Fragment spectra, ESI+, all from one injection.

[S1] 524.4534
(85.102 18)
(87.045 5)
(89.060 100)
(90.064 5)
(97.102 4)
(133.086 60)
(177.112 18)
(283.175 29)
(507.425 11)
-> [M+NH4]+ of C28H58O7; a weak lead is CCCCCCCCCCCCCCCCOCCOCCOCCOCCOCCOCCO or something close to it. Estimated probability 0.57. Observed at 385 s.
Candidates for C28H58O7 [M+NH4]+, with the chance of each: 0.57 CCCCCCCCCCCCCCCCOCCOCCOCCOCCOCCOCCO; 0.43 something else
Peak formulas, by exact mass: 85.102: C6H13+; 283.175: C12H27O7+; 507.425: C28H59O7+

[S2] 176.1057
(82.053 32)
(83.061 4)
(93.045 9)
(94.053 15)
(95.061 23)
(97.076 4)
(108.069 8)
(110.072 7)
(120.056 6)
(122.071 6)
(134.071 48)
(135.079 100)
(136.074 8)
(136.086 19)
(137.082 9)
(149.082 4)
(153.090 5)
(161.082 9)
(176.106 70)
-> Low-mass fragments fit 134.071 C7H8N3+, 122.071 C6H8N3+, 120.056 C6H6N3+, 110.072 C5H8N3+. Observed at 386 s.

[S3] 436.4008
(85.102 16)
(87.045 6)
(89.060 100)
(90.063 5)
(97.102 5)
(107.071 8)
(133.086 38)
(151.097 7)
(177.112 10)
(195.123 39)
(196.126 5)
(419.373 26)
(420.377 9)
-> Ion C24H54NO5+, likely [M+NH4]+ of C24H50O5; structure open. Estimated probability 0.81. Observed at 387 s.
Candidates for C24H50O5 [M+NH4]+, with the chance of each: 0.50 2-[2-[2-(2-hexadecoxyethoxy)ethoxy]ethoxy]ethanol, CCCCCCCCCCCCCCCCOCCOCCOCCOCCO; 0.50 something else
Peak formulas, by exact mass: 85.102: C6H13+; 87.045: C4H7O2+; 97.102: C7H13+; 107.071: C4H11O3+; 151.097: C6H15O4+; 195.123: C8H19O5+; 419.373: C24H51O5+

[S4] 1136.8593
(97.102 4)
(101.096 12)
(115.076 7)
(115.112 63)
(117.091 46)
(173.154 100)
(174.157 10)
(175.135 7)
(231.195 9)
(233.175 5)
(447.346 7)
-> Low-mass fragments fit 117.091 C6H13O2+, 115.112 C7H15O+, 115.076 C6H11O2+, 101.096 C6H13O+. Observed at 388 s.

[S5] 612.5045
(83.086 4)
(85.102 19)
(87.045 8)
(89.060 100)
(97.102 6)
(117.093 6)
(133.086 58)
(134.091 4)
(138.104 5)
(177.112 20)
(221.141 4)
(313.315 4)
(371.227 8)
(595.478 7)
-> [M+NH4]+ of C32H66O9; a weak lead is CCCCCCCCCCCCCCCCOCCOCCOCCOCCOCCOCCOCCOCCO or something close to it. Estimated probability 0.54. Observed at 388 s.
Candidates for C32H66O9 [M+NH4]+, with the chance of each: 0.54 CCCCCCCCCCCCCCCCOCCOCCOCCOCCOCCOCCOCCOCCO; 0.46 something else
Peak formulas, by exact mass: 83.086: C6H11+; 85.102: C6H13+; 87.045: C4H7O2+; 97.102: C7H13+; 371.227: C16H35O9+; 595.478: C32H67O9+

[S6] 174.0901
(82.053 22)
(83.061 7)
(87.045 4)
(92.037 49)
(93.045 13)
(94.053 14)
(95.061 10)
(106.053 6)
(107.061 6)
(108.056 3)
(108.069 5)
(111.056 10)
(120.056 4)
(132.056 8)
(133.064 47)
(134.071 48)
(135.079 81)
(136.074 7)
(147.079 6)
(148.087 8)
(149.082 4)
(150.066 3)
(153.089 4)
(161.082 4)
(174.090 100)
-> Low-mass fragments fit 134.071 C7H8N3+, 132.056 C7H6N3+, 120.056 C6H6N3+, 107.061 C6H7N2+. Observed at 389 s.

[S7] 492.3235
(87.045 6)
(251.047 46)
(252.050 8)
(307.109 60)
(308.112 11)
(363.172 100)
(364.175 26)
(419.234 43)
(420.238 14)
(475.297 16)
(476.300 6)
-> [M+NH4]+ of C28H43O4P; best candidate, uncertain: bis(2,4-ditert-butylphenyl) hydrogen phosphate, CC(C)(C)c1ccc(OP(=O)(O)Oc2ccc(C(C)(C)C)cc2C(C)(C)C)c(C(C)(C)C)c1. Likely class: Organic phosphoric acids and derivatives. Estimated probability 0.64. Observed at 390 s.
Candidates for C28H43O4P [M+NH4]+, with the chance of each: 0.64 bis(2,4-ditert-butylphenyl) hydrogen phosphate, CC(C)(C)c1ccc(OP(=O)(O)Oc2ccc(C(C)(C)C)cc2C(C)(C)C)c(C(C)(C)C)c1; 0.04 bis(2,6-ditert-butylphenyl) hydrogen phosphate, CC(C)(C)c1cccc(C(C)(C)C)c1OP(=O)(O)Oc1c(C(C)(C)C)cccc1C(C)(C)C; 0.03 bis(3,5-ditert-butylphenyl) hydrogen phosphate, CC(C)(C)c1cc(OP(=O)(O)Oc2cc(C(C)(C)C)cc(C(C)(C)C)c2)cc(C(C)(C)C)c1; 0.29 something else
Peak formulas, by exact mass: 251.047: C12H12O4P+; 307.109: C16H20O4P+; 363.172: C20H28O4P+; 419.234: C24H36O4P+; 475.297: C28H44O4P+

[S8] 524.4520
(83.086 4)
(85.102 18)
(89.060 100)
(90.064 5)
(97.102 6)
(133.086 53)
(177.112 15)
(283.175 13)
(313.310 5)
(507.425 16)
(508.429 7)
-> [M+NH4]+ of C28H58O7; a weak lead is CCCCCCCCCCCCCCCCOCCOCCOCCOCCOCCOCCO or something close to it. Estimated probability 0.57. Observed at 390 s.
Candidates for C28H58O7 [M+NH4]+, with the chance of each: 0.57 CCCCCCCCCCCCCCCCOCCOCCOCCOCCOCCOCCO; 0.43 something else
Peak formulas, by exact mass: 83.086: C6H11+; 85.102: C6H13+; 97.102: C7H13+; 283.175: C12H27O7+; 507.425: C28H59O7+

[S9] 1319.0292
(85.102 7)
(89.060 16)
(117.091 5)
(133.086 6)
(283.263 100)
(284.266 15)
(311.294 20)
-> Low-mass fragments fit 133.086 C6H13O3+, 89.060 C4H9O2+, 85.102 C6H13+. Observed at 391 s.

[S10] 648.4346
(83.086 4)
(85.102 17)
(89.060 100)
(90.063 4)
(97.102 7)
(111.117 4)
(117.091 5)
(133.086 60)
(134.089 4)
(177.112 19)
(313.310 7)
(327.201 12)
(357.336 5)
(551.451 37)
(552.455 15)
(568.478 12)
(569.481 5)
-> [M+NH4]+ of C30H62O11S; a weak lead is CCCCCCCCCCCCCCCCOCCOCCOCCOCCOCCOCCOCCOS(=O)(=O)O or something close to it. Estimated probability 0.51. Observed at 391 s.
Candidates for C30H62O11S [M+NH4]+, with the chance of each: 0.51 CCCCCCCCCCCCCCCCOCCOCCOCCOCCOCCOCCOCCOS(=O)(=O)O; 0.49 something else
Peak formulas, by exact mass: 83.086: C6H11+; 85.102: C6H13+; 89.060: C4H9O2+; 97.102: C7H13+; 111.117: C8H15+; 117.091: C6H13O2+; 133.086: C6H13O3+; 177.112: C8H17O4+; 313.310: C20H41O2+; 327.201: C14H31O8+; 357.336: C22H45O3+; 551.451: C30H63O8+

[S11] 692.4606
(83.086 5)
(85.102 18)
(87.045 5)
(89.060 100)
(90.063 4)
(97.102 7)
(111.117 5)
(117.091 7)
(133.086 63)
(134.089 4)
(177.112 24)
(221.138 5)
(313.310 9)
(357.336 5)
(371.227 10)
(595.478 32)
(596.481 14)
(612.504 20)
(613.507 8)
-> Precursor loses SO3 to 612.504. Low-mass fragments fit 133.086 C6H13O3+, 117.091 C6H13O2+, 97.102 C7H13+, 89.060 C4H9O2+, 87.045 C4H7O2+, 85.102 C6H13+. Observed at 392 s.

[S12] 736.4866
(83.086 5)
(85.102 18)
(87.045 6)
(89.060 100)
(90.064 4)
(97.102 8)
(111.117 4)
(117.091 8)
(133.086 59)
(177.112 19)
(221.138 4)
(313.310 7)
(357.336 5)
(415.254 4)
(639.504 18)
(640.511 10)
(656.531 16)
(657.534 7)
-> [M+NH4]+ of C34H70O13S; a weak lead is CCCCCCCCCCCCCCCCOCCOCCOCCOCCOCCOCCOCCOCCOCCOS(=O)(=O)O or something close to it. Estimated probability 0.55. Observed at 393 s.
Candidates for C34H70O13S [M+NH4]+, with the chance of each: 0.55 CCCCCCCCCCCCCCCCOCCOCCOCCOCCOCCOCCOCCOCCOCCOS(=O)(=O)O; 0.45 something else
Peak formulas, by exact mass: 83.086: C6H11+; 85.102: C6H13+; 87.045: C4H7O2+; 89.060: C4H9O2+; 97.102: C7H13+; 111.117: C8H15+; 117.091: C6H13O2+; 133.086: C6H13O3+; 177.112: C8H17O4+; 221.138: C10H21O5+; 313.310: C20H41O2+; 357.336: C22H45O3+; 415.254: C18H39O10+; 639.504: C34H71O10+

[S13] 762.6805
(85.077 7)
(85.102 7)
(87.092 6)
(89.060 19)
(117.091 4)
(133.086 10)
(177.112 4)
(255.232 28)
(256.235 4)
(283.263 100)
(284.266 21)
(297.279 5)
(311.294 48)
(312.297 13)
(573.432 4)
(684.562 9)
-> Low-mass fragments fit 133.086 C6H13O3+, 89.060 C4H9O2+, 87.092 C4H11N2+, 85.102 C6H13+, 85.077 C4H9N2+. Observed at 393 s.

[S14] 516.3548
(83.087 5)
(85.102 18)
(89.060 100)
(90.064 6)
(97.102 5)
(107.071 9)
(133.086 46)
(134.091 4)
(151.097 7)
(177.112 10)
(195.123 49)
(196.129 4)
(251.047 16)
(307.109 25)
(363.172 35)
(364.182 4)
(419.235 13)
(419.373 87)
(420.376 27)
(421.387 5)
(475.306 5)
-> [M+NH4]+ of C24H50O8S; a weak lead is CCCCCCCCCCCCCCCCOCCOCCOCCOCCOS(=O)(=O)O or something close to it. Estimated probability 0.61. Observed at 395 s.
Candidates for C24H50O8S [M+NH4]+, with the chance of each: 0.61 CCCCCCCCCCCCCCCCOCCOCCOCCOCCOS(=O)(=O)O; 0.39 something else
Peak formulas, by exact mass: 85.102: C6H13+; 89.060: C4H9O2+; 107.071: C4H11O3+; 133.086: C6H13O3+; 151.097: C6H15O4+; 177.112: C8H17O4+; 195.123: C8H19O5+; 419.373: C24H51O5+

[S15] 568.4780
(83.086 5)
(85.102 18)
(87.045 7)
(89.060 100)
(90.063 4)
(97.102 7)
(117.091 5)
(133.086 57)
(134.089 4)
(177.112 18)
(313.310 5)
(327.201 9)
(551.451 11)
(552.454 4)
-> [M+NH4]+ of C30H62O8; a weak lead is CCCCCCCCCCCCCCCCOCCOCCOCCOCCOCCOCCOCCO or something close to it. Estimated probability 0.70. Observed at 396 s.
Candidates for C30H62O8 [M+NH4]+, with the chance of each: 0.70 CCCCCCCCCCCCCCCCOCCOCCOCCOCCOCCOCCOCCO; 0.30 something else
Peak formulas, by exact mass: 83.086: C6H11+; 85.102: C6H13+; 87.045: C4H7O2+; 97.102: C7H13+; 117.091: C6H13O2+; 327.201: C14H31O8+; 551.451: C30H63O8+

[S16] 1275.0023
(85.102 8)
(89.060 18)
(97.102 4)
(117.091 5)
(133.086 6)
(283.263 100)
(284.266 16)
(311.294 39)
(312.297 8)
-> Low-mass fragments fit 133.086 C6H13O3+, 117.091 C6H13O2+, 89.060 C4H9O2+, 85.102 C6H13+. Observed at 397 s.

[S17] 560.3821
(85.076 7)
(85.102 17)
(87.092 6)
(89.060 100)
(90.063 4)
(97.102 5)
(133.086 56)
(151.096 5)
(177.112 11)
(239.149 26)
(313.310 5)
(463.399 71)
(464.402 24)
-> [M+NH4]+ of C26H54O9S; a weak lead is CCCCCCCCCCCCCCCCOCCOCCOCCOCCOCCOS(=O)(=O)O or something close to it. Estimated probability 0.55. Observed at 397 s.
Candidates for C26H54O9S [M+NH4]+, with the chance of each: 0.55 CCCCCCCCCCCCCCCCOCCOCCOCCOCCOCCOS(=O)(=O)O; 0.05 CCCCCCCCC(CCCCCC)COCCOCCOCCOCCOCCOS(=O)(=O)O; 0.40 something else
Peak formulas, by exact mass: 85.102: C6H13+; 89.060: C4H9O2+; 97.102: C7H13+; 133.086: C6H13O3+; 151.096: C6H15O4+; 177.112: C8H17O4+; 239.149: C10H23O6+; 313.310: C20H41O2+; 463.399: C26H55O6+

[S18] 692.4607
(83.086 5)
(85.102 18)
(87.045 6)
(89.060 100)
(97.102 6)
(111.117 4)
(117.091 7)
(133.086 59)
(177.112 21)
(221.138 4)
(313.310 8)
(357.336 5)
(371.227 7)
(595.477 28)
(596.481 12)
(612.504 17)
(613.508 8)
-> Precursor loses SO3 to 612.504. Low-mass fragments fit 133.086 C6H13O3+, 117.091 C6H13O2+, 97.102 C7H13+, 89.060 C4H9O2+, 87.045 C4H7O2+, 85.102 C6H13+. Observed at 398 s.

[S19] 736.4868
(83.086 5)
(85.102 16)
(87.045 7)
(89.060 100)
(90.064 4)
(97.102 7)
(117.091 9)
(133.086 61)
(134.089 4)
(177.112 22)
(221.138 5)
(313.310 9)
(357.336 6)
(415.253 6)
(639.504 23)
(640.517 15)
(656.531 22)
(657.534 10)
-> [M+NH4]+ of C34H70O13S; a weak lead is CCCCCCCCCCCCCCCCOCCOCCOCCOCCOCCOCCOCCOCCOCCOS(=O)(=O)O or something close to it. Estimated probability 0.55. Observed at 398 s.
Candidates for C34H70O13S [M+NH4]+, with the chance of each: 0.55 CCCCCCCCCCCCCCCCOCCOCCOCCOCCOCCOCCOCCOCCOCCOS(=O)(=O)O; 0.45 something else
Peak formulas, by exact mass: 83.086: C6H11+; 85.102: C6H13+; 87.045: C4H7O2+; 89.060: C4H9O2+; 97.102: C7H13+; 117.091: C6H13O2+; 133.086: C6H13O3+; 177.112: C8H17O4+; 221.138: C10H21O5+; 313.310: C20H41O2+; 357.336: C22H45O3+; 415.253: C18H39O10+; 639.504: C34H71O10+

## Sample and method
Listed for the study as a whole: Homo sapiens, environmental samples
MS platform: Orbitrap (Q-Exactive)
Study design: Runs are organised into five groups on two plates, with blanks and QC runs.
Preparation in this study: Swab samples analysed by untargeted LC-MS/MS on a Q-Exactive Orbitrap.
Sample metadata: material: swab
Accession: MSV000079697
